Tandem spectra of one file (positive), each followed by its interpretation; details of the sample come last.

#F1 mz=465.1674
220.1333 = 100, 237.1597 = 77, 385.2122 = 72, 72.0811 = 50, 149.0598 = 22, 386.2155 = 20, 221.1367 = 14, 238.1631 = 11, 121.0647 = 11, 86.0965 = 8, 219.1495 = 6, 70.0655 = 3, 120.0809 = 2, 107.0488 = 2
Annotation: Mass differences fit SO3 to 385.2122. Small ions: 86.0965 C5H12N+, 72.0811 C4H10N+. Ranked ion formulas (unconfirmed): C22H29N2O7S+, score 0.09. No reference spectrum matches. Elutes at 159 s.

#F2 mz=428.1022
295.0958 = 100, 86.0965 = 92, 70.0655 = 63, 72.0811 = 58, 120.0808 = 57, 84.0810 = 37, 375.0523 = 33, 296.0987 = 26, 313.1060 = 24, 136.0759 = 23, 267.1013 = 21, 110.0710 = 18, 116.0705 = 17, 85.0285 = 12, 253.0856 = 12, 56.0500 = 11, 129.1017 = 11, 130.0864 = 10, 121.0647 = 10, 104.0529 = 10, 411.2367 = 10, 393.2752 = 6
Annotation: Small ions: 136.0759 C8H10NO+, 130.0864 C6H12NO2+, 120.0808 C8H10N+, 116.0705 C5H10NO2+, 110.0710 C5H8N3+, 86.0965 C5H12N+, 85.0285 C4H5O2+, 84.0810 C5H10N+, 72.0811 C4H10N+, 70.0655 C4H8N+, 56.0500 C3H6N+. Ranked ion formulas (unconfirmed): C19H18N5O5S+, score 0.29. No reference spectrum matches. Elutes at 160 s.

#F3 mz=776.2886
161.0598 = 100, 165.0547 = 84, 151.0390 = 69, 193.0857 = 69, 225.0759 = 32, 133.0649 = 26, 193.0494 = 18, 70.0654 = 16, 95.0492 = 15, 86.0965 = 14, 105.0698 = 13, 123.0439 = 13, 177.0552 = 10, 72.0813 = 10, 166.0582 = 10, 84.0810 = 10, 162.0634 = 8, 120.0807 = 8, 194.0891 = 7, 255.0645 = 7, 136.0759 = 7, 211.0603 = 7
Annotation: Small ions: 136.0759 C8H10NO+, 120.0807 C8H10N+, 105.0698 C8H9+, 95.0492 C6H7O+, 86.0965 C5H12N+, 84.0810 C5H10N+, 72.0813 C4H10N+, 70.0654 C4H8N+. Formula: undetermined. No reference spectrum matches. Elutes at 162 s.

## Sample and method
Sample origin: Mus musculus
MS platform: Q Exactive
Preparation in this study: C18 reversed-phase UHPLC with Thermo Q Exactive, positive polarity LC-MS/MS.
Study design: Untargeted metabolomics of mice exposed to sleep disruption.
Strain: C57BL/6N
Treatment: sleep disruption (group not specified)
Method: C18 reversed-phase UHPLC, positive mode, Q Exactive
Data set: ONR MouseStudy
